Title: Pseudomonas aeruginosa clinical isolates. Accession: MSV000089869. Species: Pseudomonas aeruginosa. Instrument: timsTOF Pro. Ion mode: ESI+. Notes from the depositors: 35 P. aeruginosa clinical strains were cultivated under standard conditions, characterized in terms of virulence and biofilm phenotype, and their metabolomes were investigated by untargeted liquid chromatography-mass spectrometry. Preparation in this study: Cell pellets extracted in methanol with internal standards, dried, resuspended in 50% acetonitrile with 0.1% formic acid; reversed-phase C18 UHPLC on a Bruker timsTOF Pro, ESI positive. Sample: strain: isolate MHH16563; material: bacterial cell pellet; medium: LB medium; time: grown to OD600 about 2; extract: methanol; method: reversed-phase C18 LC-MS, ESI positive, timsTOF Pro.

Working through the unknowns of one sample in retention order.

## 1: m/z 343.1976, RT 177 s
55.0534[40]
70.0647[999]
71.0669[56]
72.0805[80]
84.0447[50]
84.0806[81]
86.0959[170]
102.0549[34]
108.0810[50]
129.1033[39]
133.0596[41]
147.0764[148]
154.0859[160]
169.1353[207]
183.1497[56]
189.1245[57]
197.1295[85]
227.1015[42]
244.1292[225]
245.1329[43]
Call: Tentatively Val-Pro-Gln, CC(C)C(N)C(=O)N1CCCC1C(=O)NC(CCC(N)=O)C(=O)O or a related isomer (C15H26N4O5, [M+H]+). Class: Carboxylic acids and derivatives. Confidence 0.55.
Chance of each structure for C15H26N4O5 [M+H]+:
- Val-Pro-Gln, CC(C)C(N)C(=O)N1CCCC1C(=O)NC(CCC(N)=O)C(=O)O 0.55
- not listed 0.45
Annotated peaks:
- 55.0534 C4H7+
- 70.0647 C4H8N+
- 72.0805 C4H10N+
- 84.0447 C4H6NO+
- 84.0806 C5H10N+
- 86.0959 C5H12N+
- 108.0810 C7H10N+
- 147.0764 C5H11N2O3+
- 154.0859 C8H12NO2+
- 183.1497 C10H19N2O+
- 189.1245 C8H17N2O3+
- 197.1295 C10H17N2O2+
- 244.1292 C10H18N3O4+

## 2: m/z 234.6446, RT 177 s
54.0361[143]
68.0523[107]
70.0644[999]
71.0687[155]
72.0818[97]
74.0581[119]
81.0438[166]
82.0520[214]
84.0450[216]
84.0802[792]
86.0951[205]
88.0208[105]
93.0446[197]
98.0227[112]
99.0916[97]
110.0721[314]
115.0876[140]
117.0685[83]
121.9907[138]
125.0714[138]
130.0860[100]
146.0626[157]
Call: No formula scored well. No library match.

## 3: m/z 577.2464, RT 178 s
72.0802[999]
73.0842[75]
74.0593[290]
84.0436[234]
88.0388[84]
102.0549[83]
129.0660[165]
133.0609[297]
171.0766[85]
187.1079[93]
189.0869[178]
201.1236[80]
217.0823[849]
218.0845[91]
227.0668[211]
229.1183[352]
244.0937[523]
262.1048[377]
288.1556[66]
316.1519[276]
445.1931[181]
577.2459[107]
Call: Likely formula C22H36N6O12 ([M+H]+, ion C22H37N6O12+). Confidence 0.89.
Chance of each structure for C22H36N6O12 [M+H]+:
- CC(C)C(NC(=O)C(CC(=O)O)NC(=O)C(N)C(C)O)C(=O)NC(CCC(=O)O)C(=O)NC(CC(N)=O)C(=O)O (in silico) 0.10
- not listed 0.90
Annotated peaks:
- 72.0802 C4H10N+
- 74.0593 C3H8NO+
- 88.0388 C3H6NO2+
- 102.0549 C4H8NO2+
- 129.0660 C5H9N2O2+
- 133.0609 C4H9N2O3+
- 171.0766 C7H11N2O3+
- 187.1079 C8H15N2O3+
- 189.0869 C7H13N2O4+
- 201.1236 C9H17N2O3+
- 217.0823 C8H13N2O5+
- 227.0668 C9H11N2O5+
- 229.1183 C10H17N2O4+
- 244.0937 C9H14N3O5+
- 288.1556 C12H22N3O5+
- 445.1931 C18H29N4O9+
- 577.2459 precursor

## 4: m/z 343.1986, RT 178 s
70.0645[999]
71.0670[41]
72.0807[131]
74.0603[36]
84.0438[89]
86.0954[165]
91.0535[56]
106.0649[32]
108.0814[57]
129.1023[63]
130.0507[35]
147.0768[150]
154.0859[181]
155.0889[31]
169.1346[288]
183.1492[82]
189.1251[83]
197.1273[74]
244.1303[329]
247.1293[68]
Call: Tentatively Val-Pro-Gln, CC(C)C(N)C(=O)N1CCCC1C(=O)NC(CCC(N)=O)C(=O)O or a related isomer (C15H26N4O5, [M+H]+). Class: Carboxylic acids and derivatives. Confidence 0.55.
Chance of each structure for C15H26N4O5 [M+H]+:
- Val-Pro-Gln, CC(C)C(N)C(=O)N1CCCC1C(=O)NC(CCC(N)=O)C(=O)O 0.55
- not listed 0.45
Annotated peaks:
- 70.0645 C4H8N+
- 72.0807 C4H10N+
- 84.0438 C4H6NO+
- 91.0535 C7H7+
- 108.0814 C7H10N+
- 129.1023 C6H13N2O+
- 147.0768 C5H11N2O3+
- 154.0859 C8H12NO2+
- 169.1346 C9H17N2O+
- 183.1492 C10H19N2O+
- 244.1303 C10H18N3O4+
- 247.1293 C10H19N2O5+

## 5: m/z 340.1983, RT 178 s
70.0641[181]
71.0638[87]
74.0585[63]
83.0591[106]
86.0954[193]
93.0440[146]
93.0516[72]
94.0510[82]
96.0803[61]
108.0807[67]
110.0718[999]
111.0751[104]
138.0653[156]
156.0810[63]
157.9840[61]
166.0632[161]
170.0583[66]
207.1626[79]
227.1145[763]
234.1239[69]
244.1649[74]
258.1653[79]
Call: Likely formula C15H25N5O4 ([M+H]+, ion C15H26N5O4+). Confidence 0.76.
Chance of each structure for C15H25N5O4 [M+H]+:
- CCC(C)C(NC(=O)C(N)Cc1cnc[nH]1)C(=O)NC(C)C(=O)O 0.09
- CC(C)CC(N)C(=O)NC(Cc1cnc[nH]1)C(=O)NC(C)C(=O)O 0.08
- CCC(C)C(N)C(=O)NC(Cc1cnc[nH]1)C(=O)NC(C)C(=O)O 0.08
- CC(C)CC(N)C(=O)NC(C)C(=O)NC(Cc1cnc[nH]1)C(=O)O 0.05
- not listed 0.70
Annotated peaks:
- 93.0440 C5H5N2+
- 94.0510 C2H8NO3+
- 96.0803 C6H10N+
- 108.0807 C7H10N+
- 110.0718 C5H8N3+
- 156.0810 C11H10N+
- 166.0632 C9H10O3+•
- 227.1145 C9H15N4O3+
- 234.1239 C12H16N3O2+

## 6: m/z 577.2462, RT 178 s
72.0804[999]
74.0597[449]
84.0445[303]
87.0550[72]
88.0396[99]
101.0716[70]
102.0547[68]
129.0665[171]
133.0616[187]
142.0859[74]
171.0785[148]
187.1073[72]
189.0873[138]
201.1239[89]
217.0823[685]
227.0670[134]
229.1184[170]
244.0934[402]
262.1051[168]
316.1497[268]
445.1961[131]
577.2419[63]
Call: Likely formula C22H36N6O12 ([M+H]+, ion C22H37N6O12+). Confidence 0.89.
Chance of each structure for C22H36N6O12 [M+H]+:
- CC(C)C(NC(=O)C(CC(=O)O)NC(=O)C(N)C(C)O)C(=O)NC(CCC(=O)O)C(=O)NC(CC(N)=O)C(=O)O (in silico) 0.10
- not listed 0.90
Annotated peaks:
- 72.0804 C4H10N+
- 74.0597 C3H8NO+
- 84.0445 C4H6NO+
- 87.0550 C3H7N2O+
- 88.0396 C3H6NO2+
- 101.0716 C4H9N2O+
- 102.0547 C4H8NO2+
- 129.0665 C5H9N2O2+
- 133.0616 C4H9N2O3+
- 142.0859 C7H12NO2+
- 171.0785 C10H9N3+•
- 187.1073 C8H15N2O3+
- 189.0873 C7H13N2O4+
- 201.1239 C9H17N2O3+
- 217.0823 C8H13N2O5+
- 229.1184 C10H17N2O4+
- 244.0934 C9H14N3O5+
- 577.2419 precursor

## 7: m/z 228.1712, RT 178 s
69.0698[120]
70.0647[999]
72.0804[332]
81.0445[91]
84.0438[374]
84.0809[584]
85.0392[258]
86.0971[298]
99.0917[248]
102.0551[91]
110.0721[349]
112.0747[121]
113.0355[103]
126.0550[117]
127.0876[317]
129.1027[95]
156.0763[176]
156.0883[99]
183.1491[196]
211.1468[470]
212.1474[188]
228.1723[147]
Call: Ion formula probably C11H22N3O2+. Confidence 0.69.
Annotated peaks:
- 69.0698 C5H9+
- 70.0647 C4H8N+
- 72.0804 C4H10N+
- 81.0445 C4H5N2+
- 84.0438 C4H6NO+
- 84.0809 C5H10N+
- 85.0392 C3H5N2O+
- 86.0971 C5H12N+
- 99.0917 C5H11N2+
- 102.0551 C4H8NO2+
- 110.0721 C5H8N3+
- 113.0355 C4H5N2O2+
- 126.0550 C6H8NO2+
- 127.0876 C6H11N2O+
- 129.1027 C6H13N2O+
- 156.0763 C6H10N3O2+
- 183.1491 C10H19N2O+
- 228.1723 precursor

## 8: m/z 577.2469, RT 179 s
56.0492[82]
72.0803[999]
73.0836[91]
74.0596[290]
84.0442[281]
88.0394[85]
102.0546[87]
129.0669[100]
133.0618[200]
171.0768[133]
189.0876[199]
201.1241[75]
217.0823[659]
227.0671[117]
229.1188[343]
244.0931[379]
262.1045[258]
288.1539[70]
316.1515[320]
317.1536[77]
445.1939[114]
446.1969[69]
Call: Likely formula C22H36N6O12 ([M+H]+, ion C22H37N6O12+). Confidence 0.89.
Chance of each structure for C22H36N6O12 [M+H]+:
- CC(C)C(NC(=O)C(CC(=O)O)NC(=O)C(N)C(C)O)C(=O)NC(CCC(=O)O)C(=O)NC(CC(N)=O)C(=O)O (in silico) 0.10
- not listed 0.90
Annotated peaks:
- 56.0492 C3H6N+
- 72.0803 C4H10N+
- 74.0596 C3H8NO+
- 84.0442 C4H6NO+
- 88.0394 C3H6NO2+
- 102.0546 C4H8NO2+
- 129.0669 C5H9N2O2+
- 133.0618 C4H9N2O3+
- 171.0768 C7H11N2O3+
- 189.0876 C7H13N2O4+
- 201.1241 C9H17N2O3+
- 217.0823 C8H13N2O5+
- 229.1188 C10H17N2O4+
- 244.0931 C9H14N3O5+
- 262.1045 C9H16N3O6+
- 316.1515 C13H22N3O6+
- 445.1939 C18H29N4O9+

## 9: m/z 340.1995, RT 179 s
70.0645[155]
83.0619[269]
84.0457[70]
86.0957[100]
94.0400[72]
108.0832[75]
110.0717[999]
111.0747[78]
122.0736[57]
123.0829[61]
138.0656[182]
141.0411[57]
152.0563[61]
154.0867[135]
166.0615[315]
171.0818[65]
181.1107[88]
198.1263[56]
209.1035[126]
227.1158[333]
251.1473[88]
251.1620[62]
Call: The ion is C15H26N5O4+. This scan alone may not settle the call. Confidence 0.90.
Chance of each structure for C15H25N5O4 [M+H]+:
- CCC(C)C(N)C(=O)NC(Cc1cnc[nH]1)C(=O)NC(C)C(=O)O 0.11
- CC(C)CC(N)C(=O)NC(Cc1cnc[nH]1)C(=O)NC(C)C(=O)O 0.06
- CCC(C)C(NC(=O)C(N)Cc1cnc[nH]1)C(=O)NC(C)C(=O)O 0.06
- CCC(C)C(NC(=O)C(C)NC(=O)C(N)Cc1cnc[nH]1)C(=O)O 0.06
- CC(C)CC(N)C(=O)NC(C)C(=O)NC(Cc1cnc[nH]1)C(=O)O 0.04
- not listed 0.67
Annotated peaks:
- 70.0645 C4H8N+
- 86.0957 C5H12N+
- 94.0400 C4H4N3+
- 110.0717 C5H8N3+
- 138.0656 C6H8N3O+
- 141.0411 C4H5N4O2+
- 152.0563 C5H6N5O+
- 154.0867 C8H12NO2+
- 166.0615 C7H8N3O2+
- 209.1035 C9H13N4O2+
- 227.1158 C11H17NO4+•

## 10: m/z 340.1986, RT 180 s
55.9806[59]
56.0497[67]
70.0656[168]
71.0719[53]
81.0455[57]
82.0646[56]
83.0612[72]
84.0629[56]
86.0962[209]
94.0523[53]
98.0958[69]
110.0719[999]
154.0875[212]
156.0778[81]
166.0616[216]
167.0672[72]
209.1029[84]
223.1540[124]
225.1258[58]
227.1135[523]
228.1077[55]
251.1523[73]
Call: Likely formula C15H25N5O4 ([M+H]+, ion C15H26N5O4+). Confidence 0.83.
Chance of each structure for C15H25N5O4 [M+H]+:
- CCC(C)C(NC(=O)C(N)Cc1cnc[nH]1)C(=O)NC(C)C(=O)O 0.10
- CC(C)CC(N)C(=O)NC(Cc1cnc[nH]1)C(=O)NC(C)C(=O)O 0.07
- CCC(C)C(N)C(=O)NC(Cc1cnc[nH]1)C(=O)NC(C)C(=O)O 0.07
- CCC(C)C(NC(=O)C(C)NC(=O)C(N)Cc1cnc[nH]1)C(=O)O 0.06
- CC(C)CC(N)C(=O)NC(C)C(=O)NC(Cc1cnc[nH]1)C(=O)O 0.06
- not listed 0.64
Annotated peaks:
- 56.0497 C3H6N+
- 70.0656 C4H8N+
- 81.0455 C4H5N2+
- 82.0646 C5H8N+
- 83.0612 C4H7N2+
- 86.0962 C5H12N+
- 98.0958 C6H12N+
- 110.0719 C5H8N3+
- 154.0875 C8H12NO2+
- 156.0778 C6H10N3O2+
- 166.0616 C7H8N3O2+
- 209.1029 C9H13N4O2+
- 227.1135 C9H15N4O3+

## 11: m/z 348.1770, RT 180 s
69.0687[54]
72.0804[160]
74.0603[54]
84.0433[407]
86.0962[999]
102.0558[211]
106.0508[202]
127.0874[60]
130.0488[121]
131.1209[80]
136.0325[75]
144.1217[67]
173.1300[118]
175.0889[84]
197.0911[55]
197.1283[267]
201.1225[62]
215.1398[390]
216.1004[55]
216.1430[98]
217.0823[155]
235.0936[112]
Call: Tentatively Glu-Leu-Ser, CC(C)CC(NC(=O)C(N)CCC(=O)O)C(=O)NC(CO)C(=O)O or a related isomer (C14H25N3O7, [M+H]+). Class: Polypeptides. Confidence 0.50.
Chance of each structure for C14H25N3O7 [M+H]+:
- Glu-Leu-Ser, CC(C)CC(NC(=O)C(N)CCC(=O)O)C(=O)NC(CO)C(=O)O 0.04
- Leu-Glu-Ser, CC(C)CC(N)C(=O)NC(CCC(=O)O)C(=O)NC(CO)C(=O)O 0.04
- Ile-Glu-Ser, CCC(C)C(N)C(=O)NC(CCC(=O)O)C(=O)NC(CO)C(=O)O 0.04
- not listed 0.88
Annotated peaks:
- 72.0804 C4H10N+
- 74.0603 C3H8NO+
- 86.0962 C5H12N+
- 102.0558 C4H8NO2+
- 106.0508 C3H8NO3+
- 127.0874 C6H11N2O+
- 197.1283 C10H17N2O2+
- 215.1398 C10H19N2O3+
- 217.0823 C8H13N2O5+
- 235.0936 C8H15N2O6+

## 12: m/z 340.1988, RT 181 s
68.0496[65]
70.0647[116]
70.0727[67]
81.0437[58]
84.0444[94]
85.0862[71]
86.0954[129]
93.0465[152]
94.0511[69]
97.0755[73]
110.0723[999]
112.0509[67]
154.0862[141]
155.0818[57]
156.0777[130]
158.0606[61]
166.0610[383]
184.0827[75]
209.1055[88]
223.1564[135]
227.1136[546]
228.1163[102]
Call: Tentatively CCC(C)C(N)C(=O)NC(Cc1cnc[nH]1)C(=O)NC(C)C(=O)O or a related isomer (C15H25N5O4, [M+H]+). Class: Polypeptides. Confidence 0.51.
Chance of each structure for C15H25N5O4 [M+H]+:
- CCC(C)C(N)C(=O)NC(Cc1cnc[nH]1)C(=O)NC(C)C(=O)O 0.07
- CC(C)CC(N)C(=O)NC(Cc1cnc[nH]1)C(=O)NC(C)C(=O)O 0.05
- not listed 0.88
Annotated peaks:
- 68.0496 C4H6N+
- 70.0647 C4H8N+
- 84.0444 C4H6NO+
- 97.0755 C5H9N2+
- 110.0723 C5H8N3+
- 112.0509 C4H6N3O+
- 154.0862 C8H12NO2+
- 155.0818 C7H11N2O2+
- 156.0777 C6H10N3O2+
- 158.0606 C10H8NO+
- 166.0610 C7H8N3O2+
- 184.0827 C6H10N5O2+
- 223.1564 C11H19N4O+
- 227.1136 C9H15N4O3+

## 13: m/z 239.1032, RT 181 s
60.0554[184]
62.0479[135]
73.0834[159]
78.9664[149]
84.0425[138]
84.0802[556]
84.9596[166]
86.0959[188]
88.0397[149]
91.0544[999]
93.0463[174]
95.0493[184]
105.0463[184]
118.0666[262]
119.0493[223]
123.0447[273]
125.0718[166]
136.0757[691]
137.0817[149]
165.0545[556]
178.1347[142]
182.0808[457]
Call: Tentatively Gly-Tyr, NCC(=O)NC(Cc1ccc(O)cc1)C(=O)O or a related isomer (C11H14N2O4, [M+H]+). Class: Carboxylic acids and derivatives. Confidence 0.61.
Chance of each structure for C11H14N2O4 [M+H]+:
- Gly-Tyr, NCC(=O)NC(Cc1ccc(O)cc1)C(=O)O 0.61
- not listed 0.39
Annotated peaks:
- 84.0802 C5H10N+
- 86.0959 C5H12N+
- 88.0397 C3H6NO2+
- 91.0544 C7H7+
- 95.0493 C6H7O+
- 119.0493 C8H7O+
- 123.0447 C7H7O2+
- 125.0718 C6H9N2O+
- 136.0757 C8H10NO+
- 165.0545 C9H9O3+
- 182.0808 C9H12NO3+

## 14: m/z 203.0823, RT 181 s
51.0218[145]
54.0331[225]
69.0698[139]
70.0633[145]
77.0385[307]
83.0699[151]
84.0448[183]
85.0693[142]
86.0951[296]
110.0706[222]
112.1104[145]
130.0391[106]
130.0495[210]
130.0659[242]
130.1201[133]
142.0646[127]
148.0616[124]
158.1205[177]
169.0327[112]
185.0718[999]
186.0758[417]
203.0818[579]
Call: Ion formula probably C11H11N2O2+. Possibly formed in the source.

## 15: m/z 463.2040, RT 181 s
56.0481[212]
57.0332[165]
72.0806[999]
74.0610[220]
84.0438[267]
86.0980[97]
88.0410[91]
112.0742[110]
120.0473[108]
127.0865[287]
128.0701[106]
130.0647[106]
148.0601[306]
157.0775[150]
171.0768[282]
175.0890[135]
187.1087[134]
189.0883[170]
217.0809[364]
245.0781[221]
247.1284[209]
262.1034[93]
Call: Likely formula C18H30N4O10 ([M+H]+, ion C18H31N4O10+). This scan alone may not settle the call. Confidence 0.87.
Annotated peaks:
- 57.0332 C3H5O+
- 72.0806 C4H10N+
- 74.0610 C3H8NO+
- 84.0438 C4H6NO+
- 127.0865 C6H11N2O+
- 128.0701 C6H10NO2+
- 130.0647 C9H8N+
- 148.0601 C5H10NO4+
- 171.0768 C7H11N2O3+
- 187.1087 C8H15N2O3+
- 245.0781 C9H13N2O6+
- 247.1284 C10H19N2O5+
- 262.1034 C9H16N3O6+
